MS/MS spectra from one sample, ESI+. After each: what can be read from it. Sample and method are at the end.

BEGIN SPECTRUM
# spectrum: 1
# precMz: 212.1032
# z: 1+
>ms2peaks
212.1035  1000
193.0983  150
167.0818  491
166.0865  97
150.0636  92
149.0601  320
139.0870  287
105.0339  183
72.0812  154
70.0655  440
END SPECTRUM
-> Likely formula C9H13N3O3 ([M+H]+, ion C9H14N3O3+). It comes off at 0.9 min.
Annotated peaks: 70.0655: C4H8N+ | 72.0812: C4H10N+ | 105.0339: C7H5O+ | 139.0870: C7H11N2O+ (loss of C2H3NO2) | 167.0818: C8H11N2O2+ (loss of CH3NO) | 212.1035: C9H14N3O3+ (precursor)

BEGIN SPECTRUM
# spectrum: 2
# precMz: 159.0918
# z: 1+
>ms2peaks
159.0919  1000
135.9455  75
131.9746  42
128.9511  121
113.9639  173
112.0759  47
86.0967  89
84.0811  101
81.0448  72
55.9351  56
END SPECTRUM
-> Likely formula C10H10N2 ([M+H]+, ion C10H11N2+). It comes off at 0.8 min.

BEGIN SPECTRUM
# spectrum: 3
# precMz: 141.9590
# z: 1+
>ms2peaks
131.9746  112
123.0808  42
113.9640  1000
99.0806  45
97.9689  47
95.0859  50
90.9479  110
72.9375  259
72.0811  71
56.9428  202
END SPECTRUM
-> Likely iron adduct ion: FeC3H4NO2+. It comes off at 1.2 min.

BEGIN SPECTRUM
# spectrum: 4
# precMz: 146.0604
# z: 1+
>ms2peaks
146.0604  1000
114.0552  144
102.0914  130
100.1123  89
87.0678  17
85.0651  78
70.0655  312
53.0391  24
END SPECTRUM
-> The ion is C9H8NO+. A better scan would help confirm this. It comes off at 1.2 min.

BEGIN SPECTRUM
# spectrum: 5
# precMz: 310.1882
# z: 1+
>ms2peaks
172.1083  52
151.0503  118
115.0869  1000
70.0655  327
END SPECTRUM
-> Ranked ion formulas (unconfirmed): C14H24N5O3+ (score 0.62, explains 93%). If right, neutral C14H23N5O3, [M+H]+. Under C14H24N5O3+: assigned ions: 172.1083 C7H14N3O2+, 151.0503 C7H7N2O2+, 115.0869 C5H11N2O+, 70.0655 C4H8N+. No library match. It comes off at 1.0 min.

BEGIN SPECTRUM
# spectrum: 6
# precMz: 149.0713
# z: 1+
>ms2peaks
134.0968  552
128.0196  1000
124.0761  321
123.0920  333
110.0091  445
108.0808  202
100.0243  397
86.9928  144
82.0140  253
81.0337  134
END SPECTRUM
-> The ion is C8H9N2O+. A better scan would help confirm this. Some main peaks are unassigned, so the spectrum may be mixed. It comes off at 0.9 min.

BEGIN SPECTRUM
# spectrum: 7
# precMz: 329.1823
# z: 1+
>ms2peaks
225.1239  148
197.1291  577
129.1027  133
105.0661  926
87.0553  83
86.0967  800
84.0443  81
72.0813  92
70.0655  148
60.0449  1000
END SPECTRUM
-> Likely formula C14H24N4O5 ([M+H]+, ion C14H25N4O5+). It comes off at 1.2 min.
Annotated peaks: 60.0449: C2H6NO+ | 70.0655: C4H8N+ | 72.0813: C4H10N+ | 84.0443: C4H6NO+ | 86.0967: C5H12N+ | 87.0553: C3H7N2O+ | 105.0661: C3H9N2O2+ | 129.1027: C6H13N2O+ | 197.1291: C10H17N2O2+ | 225.1239: C11H17N2O3+
Chance of each structure for C14H24N4O5 [M+H]+: 10% CC(C)CC(NC(=O)C1CCC(=O)N1)C(=O)NC(CO)C(N)=O (in silico) | 90% none of these

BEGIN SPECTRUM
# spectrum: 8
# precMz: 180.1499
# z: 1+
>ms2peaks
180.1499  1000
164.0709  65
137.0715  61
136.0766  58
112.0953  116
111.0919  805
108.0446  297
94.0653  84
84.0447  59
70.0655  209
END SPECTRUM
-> The ion is C10H18N3+. A better scan would help confirm this. It comes off at 0.9 min.
Annotated peaks: 70.0655: C4H8N+ | 94.0653: C6H8N+ (loss of C4H10N2) | 111.0919: C6H11N2+ (loss of C4H7N) | 180.1499: C10H18N3+ (precursor)

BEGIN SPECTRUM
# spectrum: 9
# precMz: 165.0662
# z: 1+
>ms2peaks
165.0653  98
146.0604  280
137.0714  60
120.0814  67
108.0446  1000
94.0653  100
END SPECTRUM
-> Likely formula C8H8N2O2 ([M+H]+, ion C8H9N2O2+). It comes off at 0.9 min.
Annotated peaks: 94.0653: C6H8N+ (loss of C2HNO2) | 108.0446: C6H6NO+ (loss of C2H3NO) | 137.0714: C7H9N2O+ (loss of CO) | 165.0653: C8H9N2O2+ (precursor)

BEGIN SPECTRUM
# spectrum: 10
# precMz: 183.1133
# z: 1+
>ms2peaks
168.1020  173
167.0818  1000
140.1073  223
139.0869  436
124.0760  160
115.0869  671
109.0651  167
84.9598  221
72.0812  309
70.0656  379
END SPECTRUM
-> Likely formula C9H14N2O2 ([M+H]+, ion C9H15N2O2+). A better scan would help confirm this. It comes off at 1.2 min.
Annotated peaks: 70.0656: C4H8N+ | 72.0812: C4H10N+ | 109.0651: C7H9O+ (loss of C2H6N2O) | 115.0869: C5H11N2O+ (loss of C4H4O) | 124.0760: C7H10NO+ (loss of C2H5NO) | 139.0869: C7H11N2O+ (loss of C2H4O) | 140.1073: C8H14NO+ (loss of HNCO) | 167.0818: C8H11N2O2+ (loss of CH4)

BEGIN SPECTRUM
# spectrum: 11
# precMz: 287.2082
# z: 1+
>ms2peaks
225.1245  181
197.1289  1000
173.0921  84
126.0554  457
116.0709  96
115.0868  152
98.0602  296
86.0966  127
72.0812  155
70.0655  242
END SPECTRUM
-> Best ion formula, uncertain: C13H27N4O3+. It comes off at 0.9 min.
Annotated peaks: 70.0655: C4H8N+ | 72.0812: C4H10N+ | 86.0966: C5H12N+ | 98.0602: C5H8NO+ | 115.0868: C5H11N2O+ | 116.0709: C5H10NO2+ | 126.0554: C6H8NO2+ | 173.0921: C7H13N2O3+ | 197.1289: C10H17N2O2+ (loss of C3H10N2O)

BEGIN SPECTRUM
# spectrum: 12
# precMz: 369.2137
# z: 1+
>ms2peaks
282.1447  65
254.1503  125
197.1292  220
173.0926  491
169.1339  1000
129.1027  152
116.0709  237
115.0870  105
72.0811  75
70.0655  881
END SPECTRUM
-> Likely Pro-Val-Gly-Pro, CC(C)C(NC(=O)C1CCCN1)C(=O)NCC(=O)N1CCCC1C(=O)O or a close isomer (C17H28N4O5, [M+H]+). Class: Polypeptides. It comes off at 0.8 min.
Annotated peaks: 70.0655: C4H8N+ | 72.0811: C4H10N+ | 115.0870: C5H11N2O+ | 116.0709: C5H10NO2+ | 129.1027: C6H13N2O+ | 169.1339: C9H17N2O+ | 173.0926: C7H13N2O3+ | 197.1292: C10H17N2O2+ | 254.1503: C12H20N3O3+ | 282.1447: C13H20N3O4+ (loss of C4H9NO)
Chance of each structure for C17H28N4O5 [M+H]+: 73% Pro-Val-Gly-Pro, CC(C)C(NC(=O)C1CCCN1)C(=O)NCC(=O)N1CCCC1C(=O)O | 27% none of these

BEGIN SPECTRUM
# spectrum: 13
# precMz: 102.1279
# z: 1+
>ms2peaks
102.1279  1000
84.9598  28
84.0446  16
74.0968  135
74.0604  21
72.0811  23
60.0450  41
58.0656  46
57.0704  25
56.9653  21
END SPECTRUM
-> Best ion formula, uncertain: C6H16N+. Class: Organonitrogen compounds. It comes off at 1.1 min.
Annotated peaks: 57.0704: C4H9+ (loss of C2H7N) | 58.0656: C3H8N+ (loss of C3H8) | 72.0811: C4H10N+ (loss of C2H6) | 74.0968: C4H12N+ (loss of C2H4) | 102.1279: C6H16N+ (precursor)
Chance of each structure for C6H15N [M+H]+: 39% Triethylamine, CCN(CC)CC | 61% none of these

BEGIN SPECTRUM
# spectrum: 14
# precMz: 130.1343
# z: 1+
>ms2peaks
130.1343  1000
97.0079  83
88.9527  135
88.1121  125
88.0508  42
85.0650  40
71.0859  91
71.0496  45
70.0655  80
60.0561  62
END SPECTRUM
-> Likely formula C6H15N3 ([M+H]+, ion C6H16N3+). It comes off at 1.2 min.

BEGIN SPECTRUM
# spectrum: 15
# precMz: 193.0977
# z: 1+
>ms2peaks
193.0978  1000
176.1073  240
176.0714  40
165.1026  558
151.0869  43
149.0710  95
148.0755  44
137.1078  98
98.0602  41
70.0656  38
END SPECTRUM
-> Best ion formula, uncertain: C10H13N2O2+. It comes off at 1.1 min.
Annotated peaks: 70.0656: C4H8N+ | 98.0602: C5H8NO+ (loss of C5H5NO) | 137.1078: C8H13N2+ (loss of C2O2) | 148.0755: C9H10NO+ (loss of CH3NO) | 149.0710: C8H9N2O+ (loss of C2H4O) | 151.0869: C8H11N2O+ (loss of C2H2O) | 165.1026: C9H13N2O+ (loss of CO) | 176.0714: C10H10NO2+ (loss of NH3) | 193.0978: C10H13N2O2+ (precursor)
Chance of each structure: 13% O=C1C2CCCN2C(=O)C2=CCCN12 as [M+H]+ (in silico) | 4% Pelopurin A, O=C1C2CCCN2C(=O)C2(O)CCCN12 as [M+H-H2O]+ | 83% none of these

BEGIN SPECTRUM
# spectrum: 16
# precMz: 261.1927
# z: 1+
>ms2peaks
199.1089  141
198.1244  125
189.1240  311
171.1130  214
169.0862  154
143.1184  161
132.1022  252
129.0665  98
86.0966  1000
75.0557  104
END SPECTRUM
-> Best ion formula, uncertain: C11H25N4O3+. It comes off at 0.9 min.
Annotated peaks: 75.0557: C2H7N2O+ | 86.0966: C5H12N+ | 129.0665: C5H9N2O2+ | 132.1022: C6H14NO2+ | 143.1184: C7H15N2O+ | 171.1130: C8H15N2O2+ (loss of C3H10N2O) | 189.1240: C8H17N2O3+ (loss of C3H8N2) | 198.1244: C9H16N3O2+ (loss of C2H9NO)

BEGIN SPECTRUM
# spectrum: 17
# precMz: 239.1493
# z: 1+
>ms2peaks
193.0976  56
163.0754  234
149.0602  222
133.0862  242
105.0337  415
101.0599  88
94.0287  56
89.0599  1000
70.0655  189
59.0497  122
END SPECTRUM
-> By mass alone: 133.0862 C6H13O3+, 94.0287 C5H4NO+, 89.0599 C4H9O2+, 70.0655 C4H8N+, 59.0497 C3H7O+. Often a marker: 133.0862 (polyethylene glycol unit), 89.0599 (polyethylene glycol unit), 70.0655 (proline immonium); isomers are possible. Formula: undetermined. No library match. It comes off at 1.0 min.

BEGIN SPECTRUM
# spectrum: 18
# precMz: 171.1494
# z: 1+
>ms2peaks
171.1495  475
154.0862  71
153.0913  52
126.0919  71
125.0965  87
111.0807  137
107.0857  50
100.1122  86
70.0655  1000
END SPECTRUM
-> Likely formula C9H18N2O ([M+H]+, ion C9H19N2O+). Class: Carboxylic acids and derivatives. It comes off at 0.8 min.
Annotated peaks: 70.0655: C4H8N+ | 100.1122: C6H14N+ (loss of C3H5NO) | 107.0857: C8H11+ (loss of CH8N2O) | 111.0807: C7H11O+ (loss of C2H8N2) | 125.0965: C8H13O+ (loss of CH6N2) | 126.0919: C7H12NO+ (loss of C2H7N) | 171.1495: C9H19N2O+ (precursor)

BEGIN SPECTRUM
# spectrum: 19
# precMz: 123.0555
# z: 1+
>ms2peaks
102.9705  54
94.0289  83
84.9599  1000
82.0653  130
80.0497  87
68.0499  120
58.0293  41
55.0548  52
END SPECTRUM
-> Best ion formula, uncertain: C6H7N2O+. Some main peaks are unassigned, so the spectrum may be mixed. It comes off at 0.8 min.

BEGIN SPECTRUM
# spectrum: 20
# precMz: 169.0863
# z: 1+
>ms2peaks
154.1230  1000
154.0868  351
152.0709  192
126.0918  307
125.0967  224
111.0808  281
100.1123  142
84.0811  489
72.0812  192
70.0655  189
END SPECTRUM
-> Precursor loses CO2 to 125.0967. By mass alone: 125.0967 C8H13O+, 111.0808 C7H11O+. Formula: undetermined. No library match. It comes off at 0.9 min.

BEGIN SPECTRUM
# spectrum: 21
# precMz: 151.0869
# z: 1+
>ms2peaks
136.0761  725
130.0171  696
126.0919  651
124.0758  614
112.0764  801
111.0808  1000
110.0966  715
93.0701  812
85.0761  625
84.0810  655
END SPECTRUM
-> Best ion formula, uncertain: C8H11N2O+. It comes off at 1.1 min.
Annotated peaks: 84.0810: C5H10N+ (loss of C3HNO) | 85.0761: C4H9N2+ (loss of C4H2O) | 93.0701: C7H9+ (loss of CH2N2O) | 111.0808: C7H11O+ (loss of CN2) | 112.0764: C6H10NO+ (loss of C2HN) | 124.0758: C7H10NO+ (loss of HCN)
Chance of each structure for C8H10N2O [M+H]+: 18% 3-methyl-2,3-dihydro-1H-pyrrolo[1,2-b]pyridazin-4-one, CC1CNn2cccc2C1=O | 7% 2-(3-ethyl-2-oxo-3H-pyrrol-1-yl)acetonitrile, CCC1C=CN(CC#N)C1=O | 4% 5,7-dimethyl-4H-[1,2]oxazolo[4,5-c]pyridine, CC1=CN(C)Cc2cnoc21 | 71% none of these

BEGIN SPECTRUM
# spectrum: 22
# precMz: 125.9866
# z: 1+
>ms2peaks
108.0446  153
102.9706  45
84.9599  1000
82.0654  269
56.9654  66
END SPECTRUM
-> Likely calcium adduct ion: CaC3H4NO2+. It comes off at 1.1 min.

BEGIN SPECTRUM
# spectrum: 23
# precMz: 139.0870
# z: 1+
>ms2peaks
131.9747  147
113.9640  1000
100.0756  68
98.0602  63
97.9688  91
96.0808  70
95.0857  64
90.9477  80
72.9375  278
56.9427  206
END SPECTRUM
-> The ion is C7H11N2O+. A better scan would help confirm this. Some main peaks are unassigned, so the spectrum may be mixed. It comes off at 0.9 min.

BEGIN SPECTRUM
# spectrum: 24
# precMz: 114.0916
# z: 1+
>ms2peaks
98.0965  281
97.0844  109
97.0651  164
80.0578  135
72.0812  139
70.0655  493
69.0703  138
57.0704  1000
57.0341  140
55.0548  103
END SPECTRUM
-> Likely formula C6H11NO ([M+H]+, ion C6H12NO+). It comes off at 1.1 min.
Annotated peaks: 55.0548: C4H7+ (loss of C2H5NO) | 57.0341: C3H5O+ (loss of C3H7N) | 57.0704: C4H9+ (loss of C2H3NO) | 69.0703: C5H9+ (loss of CH3NO) | 70.0655: C4H8N+ (loss of C2H4O) | 72.0812: C4H10N+ (loss of C2H2O) | 97.0651: C6H9O+ (loss of NH3)

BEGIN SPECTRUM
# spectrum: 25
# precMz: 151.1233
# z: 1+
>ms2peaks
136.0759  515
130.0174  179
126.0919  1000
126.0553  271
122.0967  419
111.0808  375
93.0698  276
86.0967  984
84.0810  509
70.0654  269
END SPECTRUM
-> The ion is C9H15N2+. A better scan would help confirm this. Some main peaks are unassigned, so the spectrum may be mixed. It comes off at 0.8 min.

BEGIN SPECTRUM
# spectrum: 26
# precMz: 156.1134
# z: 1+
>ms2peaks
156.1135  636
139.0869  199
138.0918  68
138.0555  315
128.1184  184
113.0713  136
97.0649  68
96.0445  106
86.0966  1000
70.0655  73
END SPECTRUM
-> Likely formula C7H13N3O ([M+H]+, ion C7H14N3O+). It comes off at 0.8 min.
Annotated peaks: 70.0655: C4H8N+ (loss of C3H6N2O) | 86.0966: C5H12N+ (loss of C2H2N2O) | 96.0445: C5H6NO+ (loss of C2H8N2) | 97.0649: C6H9O+ (loss of CH5N3) | 113.0713: C5H9N2O+ (loss of C2H5N) | 128.1184: C6H14N3+ (loss of CO) | 139.0869: C7H11N2O+ (loss of NH3) | 156.1135: C7H14N3O+ (precursor)
Chance of each structure for C7H13N3O [M+H]+: 6% 2-amino-4-(2-methylpropyl)-1,4-dihydroimidazol-5-one, CC(C)CC1N=C(N)NC1=O | 5% 2-amino-4-butyl-1,4-dihydroimidazol-5-one, CCCCC1N=C(N)NC1=O | 4% 2-amino-4,4-diethyl-1H-imidazol-5-one, CCC1(CC)N=C(N)NC1=O | 85% none of these

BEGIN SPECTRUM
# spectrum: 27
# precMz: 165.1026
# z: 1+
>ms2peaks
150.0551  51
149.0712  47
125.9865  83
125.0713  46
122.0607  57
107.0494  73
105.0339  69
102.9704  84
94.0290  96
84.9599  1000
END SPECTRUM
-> Best ion formula, uncertain: C9H13N2O+. A better scan would help confirm this. Some main peaks are unassigned, so the spectrum may be mixed. It comes off at 0.8 min.

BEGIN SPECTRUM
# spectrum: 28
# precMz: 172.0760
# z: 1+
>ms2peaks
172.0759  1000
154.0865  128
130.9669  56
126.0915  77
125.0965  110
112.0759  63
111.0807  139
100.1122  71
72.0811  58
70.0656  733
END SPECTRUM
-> Best ion formula, uncertain: C11H10NO+. This ion alone may not settle the call. It comes off at 0.8 min.

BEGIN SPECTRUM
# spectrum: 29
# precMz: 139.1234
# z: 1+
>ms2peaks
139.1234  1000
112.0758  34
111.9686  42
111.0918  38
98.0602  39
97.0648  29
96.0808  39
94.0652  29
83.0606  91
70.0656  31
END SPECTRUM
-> Likely formula C8H14N2 ([M+H]+, ion C8H15N2+). It comes off at 1.2 min.
Annotated peaks: 70.0656: C4H8N+ (loss of C4H7N) | 83.0606: C4H7N2+ (loss of C4H8) | 94.0652: C6H8N+ (loss of C2H7N) | 96.0808: C6H10N+ (loss of C2H5N) | 111.0918: C6H11N2+ (loss of C2H4) | 139.1234: C8H15N2+ (precursor)
Chance of each structure: 15% C4mim, CCCCn1cc[n+](C)c1 as [M]+ | 4% 5-(2-methylbutyl)-1H-imidazole, CCC(C)Cc1cnc[nH]1 as [M+H]+ | 81% none of these

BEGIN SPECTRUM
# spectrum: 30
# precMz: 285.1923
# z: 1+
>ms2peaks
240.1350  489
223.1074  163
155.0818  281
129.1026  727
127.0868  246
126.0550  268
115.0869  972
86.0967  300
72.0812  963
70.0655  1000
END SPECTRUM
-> Likely formula C13H24N4O3 ([M+H]+, ion C13H25N4O3+). A better scan would help confirm this. It comes off at 0.8 min.
Annotated peaks: 70.0655: C4H8N+ | 72.0812: C4H10N+ | 86.0967: C5H12N+ | 115.0869: C5H11N2O+ | 126.0550: C6H8NO2+ | 127.0868: C6H11N2O+ | 129.1026: C6H13N2O+ | 155.0818: C7H11N2O2+ | 240.1350: C11H18N3O3+ (loss of C2H7N)

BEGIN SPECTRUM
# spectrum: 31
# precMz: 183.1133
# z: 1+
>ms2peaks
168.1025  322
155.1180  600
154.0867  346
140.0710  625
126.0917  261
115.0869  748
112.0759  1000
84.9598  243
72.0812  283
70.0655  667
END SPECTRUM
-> Best ion formula, uncertain: C9H15N2O2+. It comes off at 0.7 min.
Annotated peaks: 70.0655: C4H8N+ | 72.0812: C4H10N+ | 112.0759: C6H10NO+ (loss of C3H5NO) | 115.0869: C5H11N2O+ (loss of C4H4O) | 126.0917: C7H12NO+ (loss of C2H3NO) | 140.0710: C7H10NO2+ (loss of C2H5N) | 154.0867: C8H12NO2+ (loss of CH3N) | 155.1180: C8H15N2O+ (loss of CO)

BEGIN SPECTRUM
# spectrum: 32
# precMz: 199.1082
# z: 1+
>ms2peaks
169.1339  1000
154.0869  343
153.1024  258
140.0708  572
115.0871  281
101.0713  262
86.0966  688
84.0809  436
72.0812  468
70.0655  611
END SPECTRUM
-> Likely formula C9H14N2O3 ([M+H]+, ion C9H15N2O3+). It comes off at 0.8 min.
Annotated peaks: 70.0655: C4H8N+ | 72.0812: C4H10N+ | 84.0809: C5H10N+ | 86.0966: C5H12N+ | 101.0713: C4H9N2O+ (loss of C5H6O2) | 115.0871: C5H11N2O+ (loss of C4H4O2) | 140.0708: C7H10NO2+ (loss of C2H5NO) | 153.1024: C8H13N2O+ (loss of CH2O2) | 154.0869: C8H12NO2+ (loss of CH3NO)

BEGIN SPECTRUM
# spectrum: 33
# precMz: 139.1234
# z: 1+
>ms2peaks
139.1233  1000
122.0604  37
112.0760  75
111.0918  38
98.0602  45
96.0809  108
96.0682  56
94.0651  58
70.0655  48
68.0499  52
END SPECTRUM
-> Best ion formula, uncertain: C8H15N2+. It comes off at 0.7 min.
Annotated peaks: 68.0499: C4H6N+ (loss of C4H9N) | 70.0655: C4H8N+ (loss of C4H7N) | 94.0651: C6H8N+ (loss of C2H7N) | 96.0809: C6H10N+ (loss of C2H5N) | 111.0918: C6H11N2+ (loss of C2H4) | 139.1233: C8H15N2+ (precursor)

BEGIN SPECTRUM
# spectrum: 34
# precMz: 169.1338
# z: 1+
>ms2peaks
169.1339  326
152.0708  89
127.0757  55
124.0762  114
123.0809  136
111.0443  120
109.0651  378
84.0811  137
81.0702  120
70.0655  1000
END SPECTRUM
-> Likely formula C9H16N2O ([M+H]+, ion C9H17N2O+). It comes off at 1.0 min.
Annotated peaks: 70.0655: C4H8N+ (loss of C5H9NO) | 81.0702: C6H9+ (loss of C3H8N2O) | 84.0811: C5H10N+ (loss of C4H7NO) | 109.0651: C7H9O+ (loss of C2H8N2) | 123.0809: C8H11O+ (loss of CH6N2) | 124.0762: C7H10NO+ (loss of C2H7N) | 169.1339: C9H17N2O+ (precursor)

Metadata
Organism or sample type: Homo sapiens
Acquired on: Q Exactive
Study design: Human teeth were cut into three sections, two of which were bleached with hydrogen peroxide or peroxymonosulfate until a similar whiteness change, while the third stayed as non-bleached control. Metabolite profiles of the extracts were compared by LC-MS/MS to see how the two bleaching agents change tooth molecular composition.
Material: tooth crown (enamel and dentin)
Method: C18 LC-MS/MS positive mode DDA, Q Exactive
Treatment: hydrogen peroxide bleaching
Project: phase 3 300 human teeth samples
